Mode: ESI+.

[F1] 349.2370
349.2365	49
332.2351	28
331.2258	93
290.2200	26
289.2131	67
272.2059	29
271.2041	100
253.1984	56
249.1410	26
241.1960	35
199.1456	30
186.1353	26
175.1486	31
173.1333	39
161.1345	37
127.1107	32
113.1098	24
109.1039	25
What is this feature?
The ion is C21H33O4+. Much of the strong signal is not assigned to this ion. Eluted at 366 s.

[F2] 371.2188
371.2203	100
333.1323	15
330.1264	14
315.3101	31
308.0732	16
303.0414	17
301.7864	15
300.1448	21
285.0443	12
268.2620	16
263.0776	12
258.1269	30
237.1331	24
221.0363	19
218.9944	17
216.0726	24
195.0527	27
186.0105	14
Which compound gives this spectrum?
The ion is C21H32NaO4+. This ion alone may not settle the call. Much of the strong signal is not assigned to this ion. Eluted at 367 s.

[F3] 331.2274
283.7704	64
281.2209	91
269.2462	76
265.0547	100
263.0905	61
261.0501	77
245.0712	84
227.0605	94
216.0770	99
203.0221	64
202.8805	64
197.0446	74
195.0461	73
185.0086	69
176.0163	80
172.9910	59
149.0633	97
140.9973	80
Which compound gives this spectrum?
The ion is C21H31O3+. This ion alone may not settle the call. Much of the strong signal is not assigned to this ion. Eluted at 367 s.

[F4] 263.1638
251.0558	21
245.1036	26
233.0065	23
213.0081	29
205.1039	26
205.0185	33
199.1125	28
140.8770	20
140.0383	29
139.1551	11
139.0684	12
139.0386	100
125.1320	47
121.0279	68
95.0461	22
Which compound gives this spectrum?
Ion C16H23O3+, likely [M+H]+ of C16H22O3; structure open. Eluted at 382 s.

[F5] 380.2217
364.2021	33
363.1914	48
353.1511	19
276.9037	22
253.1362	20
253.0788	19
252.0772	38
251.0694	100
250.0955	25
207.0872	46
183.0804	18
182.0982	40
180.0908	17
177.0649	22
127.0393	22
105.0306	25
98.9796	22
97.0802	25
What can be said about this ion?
Formula candidates: C16H34N3O5S+ (69% of fragment height). Eluted at 386 s.

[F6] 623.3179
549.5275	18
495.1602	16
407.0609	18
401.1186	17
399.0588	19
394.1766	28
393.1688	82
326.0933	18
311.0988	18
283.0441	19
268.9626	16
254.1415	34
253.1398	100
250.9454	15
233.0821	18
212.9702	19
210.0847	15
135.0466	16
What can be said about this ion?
Formula candidates: C27H53NaO12P+ (83% of fragment height). Eluted at 386 s.

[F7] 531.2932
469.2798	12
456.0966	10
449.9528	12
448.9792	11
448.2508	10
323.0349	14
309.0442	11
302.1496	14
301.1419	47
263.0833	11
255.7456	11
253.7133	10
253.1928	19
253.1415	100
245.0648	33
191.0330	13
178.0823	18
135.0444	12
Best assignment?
Formula candidates: C30H43O8+ (60% of fragment height). Eluted at 390 s.

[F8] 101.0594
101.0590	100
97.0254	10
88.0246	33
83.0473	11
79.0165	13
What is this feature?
Tentative composition C5H9O2+. This scan alone may not settle the call. Eluted at 396 s.

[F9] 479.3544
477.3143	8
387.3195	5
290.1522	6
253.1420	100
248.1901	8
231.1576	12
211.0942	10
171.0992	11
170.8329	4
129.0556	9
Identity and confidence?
Ion C25H51O8+, likely [M+H]+ of C25H50O8; structure open. This scan alone may not settle the call. Eluted at 400 s.
Annotated peaks: 253.1420 C14H21O4+; 231.1576 C12H23O4+; 129.0556 C6H9O3+

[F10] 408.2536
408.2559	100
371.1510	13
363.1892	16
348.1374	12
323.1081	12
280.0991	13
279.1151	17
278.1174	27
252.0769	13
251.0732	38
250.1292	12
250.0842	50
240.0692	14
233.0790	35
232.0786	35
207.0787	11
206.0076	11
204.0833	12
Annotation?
Tentative composition C26H34NO3+. Eluted at 401 s.

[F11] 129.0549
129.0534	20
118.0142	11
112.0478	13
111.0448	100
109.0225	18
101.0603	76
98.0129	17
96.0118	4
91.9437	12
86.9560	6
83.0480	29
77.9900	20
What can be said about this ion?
Ion C6H9O3+, likely [M+H]+ of C6H8O3; structure open. This scan alone may not settle the call. Eluted at 403 s.
Annotated peaks: 129.0534 C6H9O3+ (precursor); 111.0448 C6H7O2+ loss of H2O; 101.0603 C5H9O2+ loss of CO; 83.0480 C5H7O+ loss of CH2O2

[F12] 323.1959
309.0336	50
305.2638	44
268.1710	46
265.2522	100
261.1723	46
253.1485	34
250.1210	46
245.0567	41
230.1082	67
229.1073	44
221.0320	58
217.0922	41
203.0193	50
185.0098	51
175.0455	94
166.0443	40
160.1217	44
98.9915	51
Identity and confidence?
Tentative composition C20H28NaO2+. This ion alone may not settle the call. Much of the strong signal is not assigned to this ion. Eluted at 405 s.

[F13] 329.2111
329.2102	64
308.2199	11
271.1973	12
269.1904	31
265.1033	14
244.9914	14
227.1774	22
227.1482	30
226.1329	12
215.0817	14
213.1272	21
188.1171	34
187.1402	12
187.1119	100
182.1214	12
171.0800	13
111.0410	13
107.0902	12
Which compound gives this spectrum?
Ion C21H29O3+, likely [M+H]+ of C21H28O3; structure open. Eluted at 408 s.

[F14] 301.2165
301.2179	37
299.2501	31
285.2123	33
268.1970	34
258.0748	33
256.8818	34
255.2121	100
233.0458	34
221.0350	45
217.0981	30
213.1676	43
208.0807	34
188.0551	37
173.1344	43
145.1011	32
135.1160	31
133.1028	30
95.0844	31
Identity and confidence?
Tentative composition C20H29O2+. Much of the strong signal is not assigned to this ion. Eluted at 409 s.

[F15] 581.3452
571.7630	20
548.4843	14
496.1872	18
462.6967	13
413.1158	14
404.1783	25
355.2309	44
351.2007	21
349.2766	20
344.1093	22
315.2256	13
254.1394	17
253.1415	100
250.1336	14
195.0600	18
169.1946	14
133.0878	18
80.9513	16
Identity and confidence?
Small ions: 169.1946 C12H25+. Formula candidates: C30H49N2O9+ (70% of fragment height). Eluted at 409 s.

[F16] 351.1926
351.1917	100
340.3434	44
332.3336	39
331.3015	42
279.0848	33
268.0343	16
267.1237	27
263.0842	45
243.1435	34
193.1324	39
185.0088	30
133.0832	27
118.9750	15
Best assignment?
The ion is C21H28NaO3+. This ion alone may not settle the call. Much of the strong signal is not assigned to this ion. Eluted at 409 s.

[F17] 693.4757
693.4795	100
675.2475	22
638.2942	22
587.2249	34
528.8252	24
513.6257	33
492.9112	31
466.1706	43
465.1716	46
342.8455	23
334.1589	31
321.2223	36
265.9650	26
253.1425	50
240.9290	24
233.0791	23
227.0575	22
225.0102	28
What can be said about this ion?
Tentative composition C34H70NaO12+. This ion alone may not settle the call. Much of the strong signal is not assigned to this ion. Eluted at 410 s.

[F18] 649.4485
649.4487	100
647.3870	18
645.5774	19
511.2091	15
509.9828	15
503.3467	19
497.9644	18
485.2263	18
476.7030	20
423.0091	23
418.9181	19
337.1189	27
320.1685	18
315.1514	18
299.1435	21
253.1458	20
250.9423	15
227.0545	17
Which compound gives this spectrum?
The ion is C32H66NaO11+. This ion alone may not settle the call. Much of the strong signal is not assigned to this ion. Eluted at 410 s.

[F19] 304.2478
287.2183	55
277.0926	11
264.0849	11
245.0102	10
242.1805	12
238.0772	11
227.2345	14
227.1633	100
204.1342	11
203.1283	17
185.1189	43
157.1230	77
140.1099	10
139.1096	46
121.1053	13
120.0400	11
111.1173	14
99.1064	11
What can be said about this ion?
The ion is C16H34NO4+. Eluted at 416 s.

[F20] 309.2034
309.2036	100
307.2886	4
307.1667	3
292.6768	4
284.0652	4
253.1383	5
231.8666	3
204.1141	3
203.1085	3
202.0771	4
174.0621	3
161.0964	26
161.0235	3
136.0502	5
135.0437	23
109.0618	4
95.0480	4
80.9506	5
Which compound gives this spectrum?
The ion is C16H30NaO4+. This ion alone may not settle the call. Eluted at 417 s.

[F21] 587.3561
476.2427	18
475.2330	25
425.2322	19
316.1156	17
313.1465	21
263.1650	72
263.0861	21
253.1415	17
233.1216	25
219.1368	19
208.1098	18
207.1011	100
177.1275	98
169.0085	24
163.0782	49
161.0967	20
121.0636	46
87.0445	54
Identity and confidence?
[M+H]+ of C34H50O8, probably Cc1cc(CCC(=O)OCCOCCOCCOC(=O)CCc2cc(C)c(O)c(C(C)(C)C)c2)cc(C(C)(C)C)c1O. Likely class: Benzene and substituted derivatives. Eluted at 419 s.
Ranked candidates for C34H50O8 [M+H]+: Cc1cc(CCC(=O)OCCOCCOCCOC(=O)CCc2cc(C)c(O)c(C(C)(C)C)c2)cc(C(C)(C)C)c1O (75%); none of these (25%)
Annotated peaks: 475.2330 C26H35O8+; 425.2322 C26H33O5+; 263.1650 C16H23O3+ (piece *CCOC(=O)CCc1cc(C)c(O)c(C(C)(C)C)c1); 263.0861 C21H11+; 253.1415 C14H21O4+; 219.1368 C14H19O2+ (piece *C(=O)CCc1cc(C)c(O)c(C(C)(C)C)c1); 207.1011 C12H15O3+; 177.1275 C12H17O+ (piece *Cc1cc(C)c(O)c(C(C)(C)C)c1); 161.0967 C11H13O+; 121.0636 C8H9O+; 87.0445 C4H7O2+

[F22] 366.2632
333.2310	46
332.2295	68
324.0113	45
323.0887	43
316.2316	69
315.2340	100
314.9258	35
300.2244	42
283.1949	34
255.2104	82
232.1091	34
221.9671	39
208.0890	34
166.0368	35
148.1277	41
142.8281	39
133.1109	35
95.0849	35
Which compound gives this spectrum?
Tentative composition C21H36NO4+. Much of the strong signal is not assigned to this ion. Eluted at 420 s.

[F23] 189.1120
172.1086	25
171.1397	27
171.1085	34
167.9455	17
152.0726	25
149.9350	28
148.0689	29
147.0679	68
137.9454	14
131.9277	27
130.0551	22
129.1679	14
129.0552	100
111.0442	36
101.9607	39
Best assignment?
Tentative composition C9H17O4+. Much of the strong signal is not assigned to this ion. Eluted at 430 s.

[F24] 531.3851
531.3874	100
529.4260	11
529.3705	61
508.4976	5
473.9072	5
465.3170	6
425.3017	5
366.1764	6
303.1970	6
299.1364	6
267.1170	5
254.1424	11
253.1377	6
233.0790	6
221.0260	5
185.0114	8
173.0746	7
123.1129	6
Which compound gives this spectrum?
Tentative composition C27H56NaO8+. This ion alone may not settle the call. Eluted at 435 s.

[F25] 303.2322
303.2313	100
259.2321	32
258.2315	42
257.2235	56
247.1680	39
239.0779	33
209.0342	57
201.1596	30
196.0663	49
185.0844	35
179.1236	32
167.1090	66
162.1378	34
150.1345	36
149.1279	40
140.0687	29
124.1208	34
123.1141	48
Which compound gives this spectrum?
Tentative composition C20H31O2+. Much of the strong signal is not assigned to this ion. Eluted at 435 s.

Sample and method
Organism listed for the study: Homo sapiens
Mass spectrometer: maXis
Material: personal beauty product
Method: UPLC-Q-TOF maXis positive mode
Dataset: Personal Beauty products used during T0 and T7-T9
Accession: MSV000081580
